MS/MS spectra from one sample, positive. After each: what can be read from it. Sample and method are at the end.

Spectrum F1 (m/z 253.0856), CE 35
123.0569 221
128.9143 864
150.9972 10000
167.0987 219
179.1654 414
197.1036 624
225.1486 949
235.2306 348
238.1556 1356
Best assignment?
Ion formula probably C16H13O3+. A better scan would help confirm this. Much of the strong signal is not assigned to this ion. RT 74.4 min.

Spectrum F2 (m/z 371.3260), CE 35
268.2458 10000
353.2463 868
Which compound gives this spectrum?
The ion is C21H43N2O3+. A better scan would help confirm this. Much of the strong signal is not assigned to this ion. RT 74.0 min.

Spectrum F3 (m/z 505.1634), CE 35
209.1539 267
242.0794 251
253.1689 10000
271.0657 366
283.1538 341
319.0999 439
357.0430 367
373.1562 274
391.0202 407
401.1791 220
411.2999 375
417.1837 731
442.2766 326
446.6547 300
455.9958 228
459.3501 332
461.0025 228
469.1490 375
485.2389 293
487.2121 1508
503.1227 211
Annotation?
Ranked ion formulas (unconfirmed): C24H29N2O8S+ (57% of fragment height). RT 73.3 min.

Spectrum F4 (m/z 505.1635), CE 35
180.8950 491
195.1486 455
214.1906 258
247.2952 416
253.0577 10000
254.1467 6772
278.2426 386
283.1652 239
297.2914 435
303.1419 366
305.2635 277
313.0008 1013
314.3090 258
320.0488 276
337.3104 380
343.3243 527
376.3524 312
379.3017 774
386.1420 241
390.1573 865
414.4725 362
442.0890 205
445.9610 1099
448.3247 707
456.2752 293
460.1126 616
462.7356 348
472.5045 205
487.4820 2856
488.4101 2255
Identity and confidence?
Ranked ion formulas (unconfirmed): C24H29N2O8S+ (43% of fragment height). RT 73.0 min.

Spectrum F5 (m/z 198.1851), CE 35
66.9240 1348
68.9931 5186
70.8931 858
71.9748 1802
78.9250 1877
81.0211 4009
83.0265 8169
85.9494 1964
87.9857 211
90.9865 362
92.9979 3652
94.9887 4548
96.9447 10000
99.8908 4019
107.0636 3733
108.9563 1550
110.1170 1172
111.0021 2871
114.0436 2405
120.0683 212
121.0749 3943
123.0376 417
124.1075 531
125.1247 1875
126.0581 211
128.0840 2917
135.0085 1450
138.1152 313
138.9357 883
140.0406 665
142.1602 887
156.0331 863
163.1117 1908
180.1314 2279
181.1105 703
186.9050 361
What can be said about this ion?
Ion formula probably C12H24NO+. A better scan would help confirm this. Much of the strong signal is not assigned to this ion. RT 74.2 min.

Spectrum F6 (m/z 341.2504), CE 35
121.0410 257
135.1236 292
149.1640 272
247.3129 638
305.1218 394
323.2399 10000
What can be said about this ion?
Ranked ion formulas (unconfirmed): C20H37O2S+ (34% of fragment height). Mass differences fit H2O to 323.2399. RT 74.4 min.

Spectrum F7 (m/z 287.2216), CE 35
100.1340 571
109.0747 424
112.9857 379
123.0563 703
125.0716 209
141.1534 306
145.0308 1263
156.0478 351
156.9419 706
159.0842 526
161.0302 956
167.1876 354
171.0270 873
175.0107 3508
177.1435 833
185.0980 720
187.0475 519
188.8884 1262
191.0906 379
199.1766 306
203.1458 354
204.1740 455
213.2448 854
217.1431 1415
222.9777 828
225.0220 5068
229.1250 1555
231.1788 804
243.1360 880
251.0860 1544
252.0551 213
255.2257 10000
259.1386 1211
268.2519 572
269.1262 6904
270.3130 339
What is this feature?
Ion formula probably C16H31O4+. Much of the strong signal is not assigned to this ion. RT 74.4 min.

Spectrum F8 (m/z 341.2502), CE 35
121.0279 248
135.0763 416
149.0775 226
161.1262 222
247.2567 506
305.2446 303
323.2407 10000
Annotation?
Ranked ion formulas (unconfirmed): C20H37O2S+ (32% of fragment height). Mass differences fit H2O to 323.2407. RT 71.9 min.

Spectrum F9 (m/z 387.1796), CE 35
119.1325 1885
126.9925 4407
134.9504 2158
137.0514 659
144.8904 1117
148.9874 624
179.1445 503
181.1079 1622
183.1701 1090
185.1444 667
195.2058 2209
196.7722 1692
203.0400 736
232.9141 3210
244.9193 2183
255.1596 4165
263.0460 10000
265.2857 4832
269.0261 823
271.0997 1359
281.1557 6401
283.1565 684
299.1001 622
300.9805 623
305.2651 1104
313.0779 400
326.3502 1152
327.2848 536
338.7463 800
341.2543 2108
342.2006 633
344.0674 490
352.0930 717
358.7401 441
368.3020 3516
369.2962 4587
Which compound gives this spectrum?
Ion formula probably C22H27O6+. Much of the strong signal is not assigned to this ion. RT 74.1 min.

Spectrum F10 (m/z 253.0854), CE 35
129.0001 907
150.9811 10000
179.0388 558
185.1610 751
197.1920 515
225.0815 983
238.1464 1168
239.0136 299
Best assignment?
Ranked ion formulas (unconfirmed): C8H17N2O5S+ (38% of fragment height). RT 73.5 min.

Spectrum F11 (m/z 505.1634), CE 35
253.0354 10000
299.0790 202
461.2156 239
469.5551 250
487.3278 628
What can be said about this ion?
Ranked ion formulas (unconfirmed): C24H29N2O8S+ (43% of fragment height). RT 73.4 min.

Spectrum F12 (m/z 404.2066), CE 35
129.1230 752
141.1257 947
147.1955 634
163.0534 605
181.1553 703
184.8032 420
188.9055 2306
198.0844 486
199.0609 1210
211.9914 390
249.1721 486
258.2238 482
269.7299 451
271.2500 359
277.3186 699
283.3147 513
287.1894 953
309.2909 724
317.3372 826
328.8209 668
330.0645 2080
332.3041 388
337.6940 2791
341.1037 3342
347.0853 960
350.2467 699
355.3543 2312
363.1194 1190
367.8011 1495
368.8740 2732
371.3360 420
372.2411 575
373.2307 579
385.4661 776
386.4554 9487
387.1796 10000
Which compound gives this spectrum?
Ion formula probably C22H30NO6+. Much of the strong signal is not assigned to this ion. RT 74.0 min.

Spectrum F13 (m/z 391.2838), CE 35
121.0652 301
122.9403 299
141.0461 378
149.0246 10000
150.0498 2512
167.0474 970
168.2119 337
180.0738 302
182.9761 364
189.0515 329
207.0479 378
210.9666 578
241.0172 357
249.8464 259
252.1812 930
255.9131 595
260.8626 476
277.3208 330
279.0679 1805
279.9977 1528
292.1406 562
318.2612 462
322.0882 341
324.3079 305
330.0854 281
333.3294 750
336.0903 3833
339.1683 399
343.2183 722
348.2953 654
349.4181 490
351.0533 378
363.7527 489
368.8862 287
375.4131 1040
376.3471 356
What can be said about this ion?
Ion formula probably C24H39O4+. Much of the strong signal is not assigned to this ion. RT 74.0 min.

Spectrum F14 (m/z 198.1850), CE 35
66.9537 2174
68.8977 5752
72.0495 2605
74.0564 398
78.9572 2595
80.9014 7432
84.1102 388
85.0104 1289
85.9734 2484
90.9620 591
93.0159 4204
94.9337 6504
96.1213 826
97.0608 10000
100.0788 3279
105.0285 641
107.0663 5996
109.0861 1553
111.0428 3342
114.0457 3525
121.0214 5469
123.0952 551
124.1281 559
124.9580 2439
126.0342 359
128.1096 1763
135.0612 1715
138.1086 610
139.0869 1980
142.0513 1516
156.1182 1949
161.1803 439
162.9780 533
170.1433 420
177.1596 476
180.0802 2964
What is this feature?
Ion formula probably C12H24NO+. Much of the strong signal is not assigned to this ion. RT 74.2 min.

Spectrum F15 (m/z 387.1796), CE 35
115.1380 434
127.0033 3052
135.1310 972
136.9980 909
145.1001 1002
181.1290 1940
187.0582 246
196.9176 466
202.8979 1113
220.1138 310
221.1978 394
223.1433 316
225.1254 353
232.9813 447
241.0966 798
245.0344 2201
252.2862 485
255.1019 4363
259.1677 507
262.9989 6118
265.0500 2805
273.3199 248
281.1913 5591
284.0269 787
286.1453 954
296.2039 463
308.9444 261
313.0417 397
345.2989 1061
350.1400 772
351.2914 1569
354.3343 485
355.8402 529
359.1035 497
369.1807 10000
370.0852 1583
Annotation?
Ion formula probably C22H27O6+. Much of the strong signal is not assigned to this ion. RT 72.0 min.

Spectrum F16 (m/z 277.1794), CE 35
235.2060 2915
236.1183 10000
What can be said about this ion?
Ion formula probably C17H25O3+. A better scan would help confirm this. Much of the strong signal is not assigned to this ion. RT 73.8 min.

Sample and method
MS platform: LTQ-FT (Thermo Fisher Scientific)
This injection: a blank or control run
Dataset: LC-MS analysis of parsley
Accession: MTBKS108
